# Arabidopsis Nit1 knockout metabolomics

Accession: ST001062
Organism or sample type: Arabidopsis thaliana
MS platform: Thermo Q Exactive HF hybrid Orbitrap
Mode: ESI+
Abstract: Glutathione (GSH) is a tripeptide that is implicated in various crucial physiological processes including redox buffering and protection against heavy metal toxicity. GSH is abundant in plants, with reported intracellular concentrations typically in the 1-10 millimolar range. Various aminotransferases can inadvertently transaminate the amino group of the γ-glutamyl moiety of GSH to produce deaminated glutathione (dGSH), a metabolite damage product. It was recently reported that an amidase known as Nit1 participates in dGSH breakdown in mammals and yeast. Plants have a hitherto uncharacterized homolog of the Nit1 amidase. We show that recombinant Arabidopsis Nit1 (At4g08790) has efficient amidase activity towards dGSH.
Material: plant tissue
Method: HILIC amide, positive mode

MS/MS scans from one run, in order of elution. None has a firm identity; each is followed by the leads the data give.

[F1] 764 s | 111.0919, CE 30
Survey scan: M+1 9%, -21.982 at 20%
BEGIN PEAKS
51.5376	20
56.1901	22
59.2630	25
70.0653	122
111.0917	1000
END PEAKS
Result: Ion formula C6H11N2+; adduct and structure open. This scan alone may not settle the call.

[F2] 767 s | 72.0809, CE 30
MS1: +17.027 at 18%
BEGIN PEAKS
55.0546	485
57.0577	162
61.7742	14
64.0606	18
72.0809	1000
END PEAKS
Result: Ion formula C4H10N+; adduct and structure open. May be an in-source fragment.

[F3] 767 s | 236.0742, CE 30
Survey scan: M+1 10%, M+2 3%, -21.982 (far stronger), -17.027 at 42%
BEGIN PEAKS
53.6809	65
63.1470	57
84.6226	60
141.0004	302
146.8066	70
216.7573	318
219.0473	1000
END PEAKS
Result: Fragments: 219.0473 C12H11O2S+, 141.0004 C6H5O2S+. Ion formula C12H14NO2S+; adduct and structure open.

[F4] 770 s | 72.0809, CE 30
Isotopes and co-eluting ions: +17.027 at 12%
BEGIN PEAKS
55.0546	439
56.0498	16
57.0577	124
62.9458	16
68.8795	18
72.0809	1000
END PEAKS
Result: Tentative composition C4H10N+. May be an in-source fragment.

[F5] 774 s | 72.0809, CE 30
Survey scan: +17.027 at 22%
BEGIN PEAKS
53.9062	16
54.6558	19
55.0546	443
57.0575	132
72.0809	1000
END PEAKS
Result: Ion formula C4H10N+; adduct and structure open. May be an in-source fragment.

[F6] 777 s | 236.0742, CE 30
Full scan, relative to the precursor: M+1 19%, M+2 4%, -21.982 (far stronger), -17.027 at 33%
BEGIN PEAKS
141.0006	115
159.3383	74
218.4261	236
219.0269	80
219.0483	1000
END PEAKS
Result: Fragment formulas: 219.0483 C12H11O2S+, 141.0006 C6H5O2S+. C12H10O2S, seen as [M+NH4]+; assigned to Diphenylsulfone, O=S(=O)(c1ccccc1)c1ccccc1. Likely class: Benzene and substituted derivatives.
Structure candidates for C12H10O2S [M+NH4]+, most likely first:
  0.95 Diphenylsulfone, O=S(=O)(c1ccccc1)c1ccccc1
  0.05 other

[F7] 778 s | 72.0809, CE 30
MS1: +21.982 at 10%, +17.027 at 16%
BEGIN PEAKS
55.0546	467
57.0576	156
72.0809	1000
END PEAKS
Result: Ion formula C4H10N+; adduct and structure open. May be an in-source fragment.

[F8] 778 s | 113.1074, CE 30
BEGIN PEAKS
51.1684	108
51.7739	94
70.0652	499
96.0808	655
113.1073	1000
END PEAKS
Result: Assigned ions: 96.0808 C6H10N+, 70.0652 C4H8N+. Ion formula C6H13N2+; adduct and structure open.
Structure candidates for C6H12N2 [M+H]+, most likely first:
  0.07 2,4,5-trimethyl-2,3-dihydro-1H-imidazole, CC1=C(C)NC(C)N1
  0.07 5,6-dimethyl-1,2,3,6-tetrahydropyrazine, CC1=NCCNC1C
  0.07 1,2,3,6,7,8-hexahydro-1,4-diazocine, C1=NCCNCCC1
  0.03 1-[(2R)-pyrrolidin-2-yl]ethanimine, CC(=N)C1CCCN1
  0.76 other
